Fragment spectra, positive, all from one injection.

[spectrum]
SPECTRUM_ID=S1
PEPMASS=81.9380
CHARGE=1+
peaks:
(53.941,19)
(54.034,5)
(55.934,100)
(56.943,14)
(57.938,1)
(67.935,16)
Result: Reads as inorganic or metal-containing ion. tR 381 s.

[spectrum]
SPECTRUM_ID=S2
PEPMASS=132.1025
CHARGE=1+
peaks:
(55.935,23)
(56.051,3)
(56.943,8)
(58.066,100) C3H8N+ (loss of C3H6O2)
(59.071,9)
(60.079,2)
(64.002,1)
(66.035,2)
(72.938,12)
(90.904,2)
(101.024,2)
Result: Ion C6H14NO2+, likely [M+H]+ of C6H13NO2; structure open. tR 381 s.

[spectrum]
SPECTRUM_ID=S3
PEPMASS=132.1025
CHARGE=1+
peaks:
(53.937,3)
(54.946,4)
(55.934,17)
(55.959,3)
(56.052,1)
(56.943,14)
(57.934,6)
(58.066,100) C3H8N+ (loss of C3H6O2)
(59.074,8)
(60.083,2)
(63.997,5)
(65.040,2)
(72.939,4)
(77.038,2)
(79.021,2)
(90.902,1)
(92.060,3)
(93.062,2)
(104.911,4)
Result: Ion C6H14NO2+, likely [M+H]+ of C6H13NO2; structure open. Likely class: Carboxylic acids and derivatives. tR 382 s.

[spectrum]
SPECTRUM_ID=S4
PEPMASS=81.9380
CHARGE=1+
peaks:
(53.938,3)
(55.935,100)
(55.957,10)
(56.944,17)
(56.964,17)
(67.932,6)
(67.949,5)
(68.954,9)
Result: Reads as inorganic or metal-containing ion. tR 382 s.

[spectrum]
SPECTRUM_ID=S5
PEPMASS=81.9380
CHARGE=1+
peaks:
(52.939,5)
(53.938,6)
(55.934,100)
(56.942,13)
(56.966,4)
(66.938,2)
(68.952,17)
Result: Reads as inorganic or metal-containing ion. tR 384 s.

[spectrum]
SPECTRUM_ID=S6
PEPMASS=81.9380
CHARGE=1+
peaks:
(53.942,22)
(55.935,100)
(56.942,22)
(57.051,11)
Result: Reads as inorganic or metal-containing ion. tR 385 s.

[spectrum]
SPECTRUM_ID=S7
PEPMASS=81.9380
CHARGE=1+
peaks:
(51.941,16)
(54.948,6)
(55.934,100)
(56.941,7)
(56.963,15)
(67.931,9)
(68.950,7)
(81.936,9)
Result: Reads as inorganic or metal-containing ion. tR 386 s.

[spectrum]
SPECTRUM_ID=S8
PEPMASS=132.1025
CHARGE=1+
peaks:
(53.938,1)
(55.934,28)
(56.048,1)
(56.942,9)
(58.065,100) C3H8N+ (loss of C3H6O2)
(59.069,9)
(59.931,1)
(61.010,1)
(63.925,3)
(63.997,6)
(70.940,3)
(72.937,15)
(73.028,1)
(77.038,2)
(79.024,4)
(79.939,2)
(89.042,4)
(90.899,5)
(92.897,2)
(99.061,1)
(100.942,2)
Result: Ion C6H14NO2+, likely [M+H]+ of C6H13NO2; structure open. tR 386 s.

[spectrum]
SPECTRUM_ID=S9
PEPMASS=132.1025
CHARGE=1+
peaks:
(53.945,1)
(55.934,23)
(56.048,2)
(56.942,21)
(56.963,3)
(57.934,3)
(58.065,100) C3H8N+ (loss of C3H6O2)
(59.070,6)
(60.083,3)
(61.013,3)
(63.997,3)
(70.945,2)
(72.935,14)
(73.028,2)
(87.910,1)
(90.900,9)
(104.907,2)
Result: Ion C6H14NO2+, likely [M+H]+ of C6H13NO2; structure open. tR 387 s.

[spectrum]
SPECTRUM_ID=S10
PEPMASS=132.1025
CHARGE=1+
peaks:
(51.939,4)
(52.940,4)
(55.934,31)
(56.940,15)
(56.964,2)
(58.065,100) C3H8N+ (loss of C3H6O2)
(59.071,8)
(60.070,3)
(61.086,4)
(70.941,8)
(71.928,2)
(72.938,9)
(77.039,3)
(92.902,4)
Result: Ion C6H14NO2+, likely [M+H]+ of C6H13NO2; structure open. tR 387 s.

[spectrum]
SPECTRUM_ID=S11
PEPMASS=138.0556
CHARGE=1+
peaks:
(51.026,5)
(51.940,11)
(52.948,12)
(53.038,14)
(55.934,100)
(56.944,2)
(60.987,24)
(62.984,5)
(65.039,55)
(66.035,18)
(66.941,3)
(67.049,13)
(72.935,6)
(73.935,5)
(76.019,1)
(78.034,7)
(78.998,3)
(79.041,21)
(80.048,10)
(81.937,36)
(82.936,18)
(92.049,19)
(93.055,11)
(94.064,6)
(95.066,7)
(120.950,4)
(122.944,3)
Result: The ion is C7H8NO2+. This scan alone may not settle the call. Some main peaks are unassigned, so the spectrum may be mixed. tR 387 s.

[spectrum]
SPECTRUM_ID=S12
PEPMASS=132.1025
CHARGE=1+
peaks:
(53.037,3)
(54.946,2)
(55.934,26)
(56.941,7)
(58.065,100) C3H8N+ (loss of C3H6O2)
(59.070,11)
(60.079,7) C3H10N+ (loss of C3H4O2)
(61.929,2)
(62.989,2)
(63.999,5)
(72.936,17)
(79.018,1)
(99.924,2)
(100.940,1)
Result: Ion C6H14NO2+, likely [M+H]+ of C6H13NO2; structure open. tR 388 s.

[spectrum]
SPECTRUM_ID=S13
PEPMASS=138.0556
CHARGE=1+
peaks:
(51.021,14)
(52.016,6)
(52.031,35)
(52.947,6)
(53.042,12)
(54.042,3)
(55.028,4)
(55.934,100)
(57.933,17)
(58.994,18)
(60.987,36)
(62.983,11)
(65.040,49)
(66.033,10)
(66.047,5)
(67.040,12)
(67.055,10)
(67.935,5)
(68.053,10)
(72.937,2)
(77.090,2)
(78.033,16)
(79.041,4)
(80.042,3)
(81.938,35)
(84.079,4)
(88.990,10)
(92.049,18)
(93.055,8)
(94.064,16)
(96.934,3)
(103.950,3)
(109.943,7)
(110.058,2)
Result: The ion is C7H8NO2+. Some main peaks are unassigned, so the spectrum may be mixed. tR 389 s.

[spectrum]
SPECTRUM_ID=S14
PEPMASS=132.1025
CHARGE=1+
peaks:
(53.938,2)
(55.041,2)
(55.935,24)
(56.051,3)
(56.942,29)
(57.941,5)
(58.066,100) C3H8N+ (loss of C3H6O2)
(59.036,3)
(59.073,6)
(60.082,10) C3H10N+ (loss of C3H4O2)
(70.066,3)
(71.937,2)
(72.938,6)
(90.904,2)
(92.904,2)
(102.950,2)
(107.949,3)
Result: Ion C6H14NO2+, likely [M+H]+ of C6H13NO2; structure open. tR 389 s.

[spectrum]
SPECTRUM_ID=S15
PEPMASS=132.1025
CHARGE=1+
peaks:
(51.023,2)
(53.935,1)
(54.946,3)
(55.934,39)
(56.941,11)
(58.065,100) C3H8N+ (loss of C3H6O2)
(58.988,2)
(59.072,6)
(63.996,5)
(70.958,8)
(72.883,3)
(72.937,21)
(73.026,4)
(74.060,2)
(77.044,2)
(78.047,2)
(90.900,4)
(92.900,1)
(101.921,4)
Result: Ion C6H14NO2+, likely [M+H]+ of C6H13NO2; structure open. tR 390 s.

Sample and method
Organism listed for the study: Marine sponges, algae and tunicates
Study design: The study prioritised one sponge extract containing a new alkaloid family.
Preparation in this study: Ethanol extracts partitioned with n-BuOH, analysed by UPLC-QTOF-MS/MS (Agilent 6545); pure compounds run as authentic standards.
Material: marine sponge n-BuOH extract
Method: UPLC-QTOF MS/MS, Agilent 6545
Extract: n-BuOH partition of EtOH extract
Title: Marine Specimens Lab
MassIVE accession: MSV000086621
